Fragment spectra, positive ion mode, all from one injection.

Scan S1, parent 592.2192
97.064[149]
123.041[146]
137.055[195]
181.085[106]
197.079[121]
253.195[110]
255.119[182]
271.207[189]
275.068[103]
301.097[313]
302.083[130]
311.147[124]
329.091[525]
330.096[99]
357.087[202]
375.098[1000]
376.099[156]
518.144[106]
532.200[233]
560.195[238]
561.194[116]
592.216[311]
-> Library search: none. Formula: undetermined. Small ions: 97.064 C6H9O+. RT = 4.2 min

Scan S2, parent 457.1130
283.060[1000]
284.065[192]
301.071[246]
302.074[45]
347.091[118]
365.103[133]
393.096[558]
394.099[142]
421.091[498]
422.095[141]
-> Tentative composition C23H21O10+. (p = 0.83). RT = 4.2 min.
Peak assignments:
m/z 283.060 C16H11O5+ (C7H10O5 lost)
m/z 347.091 C21H15O5+ (C2H6O5 lost)
m/z 393.096 C22H17O7+ (CH2O2 + H2O lost)
m/z 421.091 C23H17O8+ (2 H2O lost)

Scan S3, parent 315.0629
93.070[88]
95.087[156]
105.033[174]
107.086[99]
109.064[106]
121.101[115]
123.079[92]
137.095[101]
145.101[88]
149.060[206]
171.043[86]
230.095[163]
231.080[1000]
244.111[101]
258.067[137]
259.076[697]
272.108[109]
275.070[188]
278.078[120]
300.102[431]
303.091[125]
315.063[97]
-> Tentative composition C18H12NaO4+. (p = 0.68). RT = 4.3 min.
Peak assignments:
m/z 105.033 C7H5O+
m/z 171.043 C11H7O2+ (C7H5NaO2 lost)
m/z 231.080 C17H11O+ (CHNaO3 lost)
m/z 258.067 C18H10O2+•
m/z 275.070 C18H11O3+ (HNaO lost)
m/z 315.063 precursor
Possible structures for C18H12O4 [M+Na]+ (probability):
Polyporic acid, O=C1C(O)=C(c2ccccc2)C(=O)C(O)=C1c1ccccc1 26%
something else 74%

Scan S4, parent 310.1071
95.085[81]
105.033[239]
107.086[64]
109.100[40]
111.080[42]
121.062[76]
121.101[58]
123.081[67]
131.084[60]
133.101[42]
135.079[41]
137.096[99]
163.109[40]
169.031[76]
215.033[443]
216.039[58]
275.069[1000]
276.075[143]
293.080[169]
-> Ion C18H16NO4+, likely [M+NH4]+ of C18H12O4; structure open. (p = 0.85). RT = 4.4 min.
Peak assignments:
m/z 105.033 C7H5O+
m/z 107.086 C8H11+
m/z 135.079 C9H11O+ (C9H5NO3 lost)
m/z 215.033 C12H7O4+ (C6H9N lost)
m/z 275.069 C18H11O3+ (H2O + NH3 lost)
m/z 293.080 C18H13O4+ (NH3 lost)
Possible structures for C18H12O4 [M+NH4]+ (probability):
4-benzoyl-5-phenylfuran-3-carboxylic acid, O=C(O)c1coc(-c2ccccc2)c1C(=O)c1ccccc1 15%
something else 85%

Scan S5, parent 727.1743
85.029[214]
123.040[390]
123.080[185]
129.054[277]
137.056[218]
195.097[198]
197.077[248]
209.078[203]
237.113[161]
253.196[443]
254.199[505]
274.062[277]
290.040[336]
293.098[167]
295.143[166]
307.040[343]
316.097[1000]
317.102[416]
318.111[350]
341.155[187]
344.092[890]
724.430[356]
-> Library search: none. Formula: undetermined. Small ions: 129.054 C6H9O3+, 85.029 C4H5O2+. RT = 4.7 min

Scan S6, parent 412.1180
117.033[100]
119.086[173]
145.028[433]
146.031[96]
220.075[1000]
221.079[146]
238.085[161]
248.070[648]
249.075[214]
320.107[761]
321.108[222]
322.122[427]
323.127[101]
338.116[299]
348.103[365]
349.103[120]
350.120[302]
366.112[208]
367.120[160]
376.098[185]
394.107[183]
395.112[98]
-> Tentative composition C25H18NO5+. (p = 0.58). RT = 4.7 min.
Peak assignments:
m/z 117.033 C8H5O+
m/z 145.028 C9H5O2+
m/z 220.075 C15H10NO+ (C10H8O4 lost)
m/z 238.085 C15H12NO2+ (C10H6O3 lost)
m/z 248.070 C16H10NO2+ (C9H8O3 lost)
m/z 322.122 C23H16NO+ (C2H2O4 lost)
m/z 338.116 C23H16NO2+ (C2H2O3 lost)
m/z 366.112 C24H16NO3+ (CH2O2 lost)
m/z 367.120 C24H17NO3+•
m/z 394.107 C25H16NO4+ (H2O lost)

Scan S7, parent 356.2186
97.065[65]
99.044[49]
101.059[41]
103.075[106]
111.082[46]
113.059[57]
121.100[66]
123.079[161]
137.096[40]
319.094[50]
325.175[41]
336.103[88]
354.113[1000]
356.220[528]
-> The ion is C20H31NNaO3+. Another ion of the same compound would help confirm this. RT = 4.7 min

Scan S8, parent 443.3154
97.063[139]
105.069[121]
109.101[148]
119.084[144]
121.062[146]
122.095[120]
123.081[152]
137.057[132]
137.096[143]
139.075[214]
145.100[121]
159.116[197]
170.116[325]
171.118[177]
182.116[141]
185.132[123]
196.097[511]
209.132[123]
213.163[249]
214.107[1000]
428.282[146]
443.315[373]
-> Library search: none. Formula: undetermined. Small ions: 159.116 C12H15+, 145.100 C11H13+, 137.096 C9H13O+, 109.101 C8H13+, 105.069 C8H9+. RT = 4.9 min

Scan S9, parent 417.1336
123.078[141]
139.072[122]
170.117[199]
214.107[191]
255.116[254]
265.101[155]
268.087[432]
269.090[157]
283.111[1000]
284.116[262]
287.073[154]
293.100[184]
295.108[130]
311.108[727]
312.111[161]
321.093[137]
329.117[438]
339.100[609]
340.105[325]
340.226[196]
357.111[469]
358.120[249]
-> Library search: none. Formula: undetermined. Losses from the precursor: C2H4O2 to 357.111. Small ions: 170.117 C9H16NO2+. RT = 4.9 min

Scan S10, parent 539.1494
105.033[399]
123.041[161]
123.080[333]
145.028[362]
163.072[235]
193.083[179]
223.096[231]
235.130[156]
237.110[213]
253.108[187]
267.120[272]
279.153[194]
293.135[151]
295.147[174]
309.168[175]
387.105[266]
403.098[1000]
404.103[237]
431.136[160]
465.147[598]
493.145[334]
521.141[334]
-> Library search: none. Formula: undetermined. Losses from the precursor: C2H2O3 to 465.147. RT = 4.9 min

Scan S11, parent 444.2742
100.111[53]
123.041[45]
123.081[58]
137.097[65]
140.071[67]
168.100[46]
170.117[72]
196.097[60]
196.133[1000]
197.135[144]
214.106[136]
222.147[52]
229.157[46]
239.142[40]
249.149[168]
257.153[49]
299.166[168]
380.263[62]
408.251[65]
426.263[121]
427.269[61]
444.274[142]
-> Tentative composition C26H38NO5+. (p = 0.83). RT = 4.9 min.
Peak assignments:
m/z 100.111 C6H14N+
m/z 140.071 C7H10NO2+
m/z 170.117 C9H16NO2+
m/z 196.097 C10H14NO3+
m/z 196.133 C11H18NO2+
m/z 222.147 C13H20NO2+
m/z 229.157 C16H21O+
m/z 239.142 C17H19O+
m/z 249.149 C18H19N+•
m/z 257.153 C17H21O2+ (C9H17NO3 lost)
m/z 408.251 C26H34NO3+ (2 H2O lost)
m/z 426.263 C26H36NO4+ (H2O lost)
m/z 444.274 precursor

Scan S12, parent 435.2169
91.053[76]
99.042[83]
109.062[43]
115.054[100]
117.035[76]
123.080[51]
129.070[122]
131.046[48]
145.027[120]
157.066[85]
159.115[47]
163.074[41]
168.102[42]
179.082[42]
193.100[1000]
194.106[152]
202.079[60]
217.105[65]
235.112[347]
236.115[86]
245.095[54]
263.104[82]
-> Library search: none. Formula: undetermined. Small ions: 129.070 C10H9+, 115.054 C9H7+, 91.053 C7H7+. RT = 4.9 min

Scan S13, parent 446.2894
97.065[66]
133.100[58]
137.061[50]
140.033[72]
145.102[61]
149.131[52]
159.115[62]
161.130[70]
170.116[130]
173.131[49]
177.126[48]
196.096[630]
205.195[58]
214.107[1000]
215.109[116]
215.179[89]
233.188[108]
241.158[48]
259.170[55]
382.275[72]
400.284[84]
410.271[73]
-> Tentative composition C26H40NO5+. Another ion of the same compound would help confirm this. (p = 0.88). RT = 5.1 min.
Peak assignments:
m/z 97.065 C6H9O+
m/z 133.100 C10H13+
m/z 159.115 C12H15+
m/z 173.131 C13H17+
m/z 177.126 C12H17O+
m/z 196.096 C10H14NO3+
m/z 214.107 C10H16NO4+
m/z 215.179 C16H23+
m/z 241.158 C17H21O+
m/z 400.284 C25H38NO3+ (CH2O2 lost)

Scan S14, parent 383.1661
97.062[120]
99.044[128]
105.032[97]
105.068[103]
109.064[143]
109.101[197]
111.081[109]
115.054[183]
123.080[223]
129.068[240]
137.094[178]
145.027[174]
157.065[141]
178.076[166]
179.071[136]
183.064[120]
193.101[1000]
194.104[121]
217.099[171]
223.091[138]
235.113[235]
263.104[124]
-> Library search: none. Formula: undetermined. Small ions: 115.054 C9H7+, 109.101 C8H13+, 109.064 C7H9O+, 99.044 C5H7O2+. RT = 5.2 min

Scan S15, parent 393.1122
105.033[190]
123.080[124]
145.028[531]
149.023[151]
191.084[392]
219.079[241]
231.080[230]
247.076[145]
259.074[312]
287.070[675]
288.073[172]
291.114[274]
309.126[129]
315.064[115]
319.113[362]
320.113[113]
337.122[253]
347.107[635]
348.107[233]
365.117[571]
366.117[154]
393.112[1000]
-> Ion C26H17O4+, likely [M+H]+ of C26H16O4; structure open. (p = 0.76). RT = 5.3 min.
Peak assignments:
m/z 105.033 C7H5O+
m/z 145.028 C9H5O2+
m/z 149.023 C8H5O3+
m/z 191.084 C15H11+
m/z 219.079 C16H11O+ (C10H6O3 lost)
m/z 231.080 C17H11O+ (C9H6O3 lost)
m/z 259.074 C18H11O2+ (C8H6O2 lost)
m/z 287.070 C19H11O3+ (C7H6O lost)
m/z 291.114 C23H15+ (C3H2O4 lost)
m/z 309.126 C23H17O+ (C3O3 lost)
m/z 315.064 C20H11O4+ (C6H6 lost)
m/z 337.122 C24H17O2+ (C2O2 lost)
m/z 365.117 C25H17O3+ (CO lost)
m/z 393.112 precursor
Possible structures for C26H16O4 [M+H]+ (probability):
5-Hydroxy-3,4,7-triphenyl-2,6-benzofurandione, O=C1C(=O)C(c2ccccc2)=c2c(-c3ccccc3)c(O)oc2=C1c1ccccc1 55%
2,7-bis(4-hydroxyphenyl)phenanthrene-9,10-dione, O=C1C(=O)c2cc(-c3ccc(O)cc3)ccc2-c2ccc(-c3ccc(O)cc3)cc21 5%
something else 40%

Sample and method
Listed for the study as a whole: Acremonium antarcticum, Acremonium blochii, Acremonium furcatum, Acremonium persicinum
Mass spectrometer: impact HD
Study design: Fungal isolates from a culture collection were grown on a Cheerios-based medium and profiled by LC-MS/MS for molecular networking. The runs include many fungal isolates, medium-only Cheerios controls, blanks and pooled QC.
Preparation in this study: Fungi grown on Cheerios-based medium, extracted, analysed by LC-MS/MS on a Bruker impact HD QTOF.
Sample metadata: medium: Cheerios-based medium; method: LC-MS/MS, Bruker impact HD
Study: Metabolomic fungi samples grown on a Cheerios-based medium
